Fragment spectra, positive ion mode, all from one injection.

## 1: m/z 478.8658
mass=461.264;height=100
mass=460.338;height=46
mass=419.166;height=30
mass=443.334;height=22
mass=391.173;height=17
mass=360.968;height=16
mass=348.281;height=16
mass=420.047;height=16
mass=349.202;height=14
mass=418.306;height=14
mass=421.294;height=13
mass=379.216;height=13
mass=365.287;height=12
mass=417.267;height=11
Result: Reads as inorganic or metal-containing ion. This scan alone may not settle the call. Observed at 640 s.

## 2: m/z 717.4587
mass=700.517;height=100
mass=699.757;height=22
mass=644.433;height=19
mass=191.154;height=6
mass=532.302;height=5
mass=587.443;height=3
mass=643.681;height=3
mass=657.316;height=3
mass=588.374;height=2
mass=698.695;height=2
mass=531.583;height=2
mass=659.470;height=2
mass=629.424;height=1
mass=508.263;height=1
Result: Best ion formula, uncertain: C42H61N4O6+. This scan alone may not settle the call. Some main peaks are unassigned, so the spectrum may be mixed. Observed at 659 s.

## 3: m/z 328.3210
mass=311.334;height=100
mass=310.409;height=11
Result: Composition C20H42NO2+; not identified further. This scan alone may not settle the call. Some main peaks are unassigned, so the spectrum may be mixed. Observed at 658 s.

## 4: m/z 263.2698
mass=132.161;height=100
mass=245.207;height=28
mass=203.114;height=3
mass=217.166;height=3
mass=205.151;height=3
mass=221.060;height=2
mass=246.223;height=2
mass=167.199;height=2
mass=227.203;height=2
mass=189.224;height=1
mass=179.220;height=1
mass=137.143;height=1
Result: Best ion formula, uncertain: C14H35N2O2+. This scan alone may not settle the call. Some main peaks are unassigned, so the spectrum may be mixed. Observed at 647 s.

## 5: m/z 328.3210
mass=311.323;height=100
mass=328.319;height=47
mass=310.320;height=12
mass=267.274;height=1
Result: Composition C20H42NO2+; not identified further. Some main peaks are unassigned, so the spectrum may be mixed. Observed at 667 s.

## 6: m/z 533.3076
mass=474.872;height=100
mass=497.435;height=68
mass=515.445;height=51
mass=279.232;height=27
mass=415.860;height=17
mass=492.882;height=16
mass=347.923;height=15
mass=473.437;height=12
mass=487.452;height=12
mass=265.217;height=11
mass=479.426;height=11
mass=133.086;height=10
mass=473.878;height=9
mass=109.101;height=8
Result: Best ion formula, uncertain: C28H46NaO8+. This scan alone may not settle the call. Some main peaks are unassigned, so the spectrum may be mixed. Observed at 663 s.

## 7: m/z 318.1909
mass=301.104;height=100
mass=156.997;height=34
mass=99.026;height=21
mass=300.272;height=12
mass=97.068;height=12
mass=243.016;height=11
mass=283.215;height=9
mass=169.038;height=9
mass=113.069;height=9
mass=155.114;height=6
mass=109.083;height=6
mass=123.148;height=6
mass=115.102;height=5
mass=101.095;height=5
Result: Composition C15H28NO6+; not identified further. This scan alone may not settle the call. Some main peaks are unassigned, so the spectrum may be mixed. Observed at 660 s.

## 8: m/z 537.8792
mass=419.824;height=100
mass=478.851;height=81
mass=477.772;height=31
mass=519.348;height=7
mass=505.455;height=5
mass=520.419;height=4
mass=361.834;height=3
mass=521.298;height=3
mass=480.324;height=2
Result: Reads as inorganic or metal-containing ion. Observed at 667 s.

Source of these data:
Organism: Homo sapiens
Mass spectrometer: LTQ Velos ETD
Study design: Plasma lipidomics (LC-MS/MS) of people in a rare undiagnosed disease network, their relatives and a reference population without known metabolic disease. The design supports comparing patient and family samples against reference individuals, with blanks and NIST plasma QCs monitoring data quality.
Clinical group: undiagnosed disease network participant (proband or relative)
Method: LC-MS/MS lipidomics positive mode
Material: blood plasma
Study: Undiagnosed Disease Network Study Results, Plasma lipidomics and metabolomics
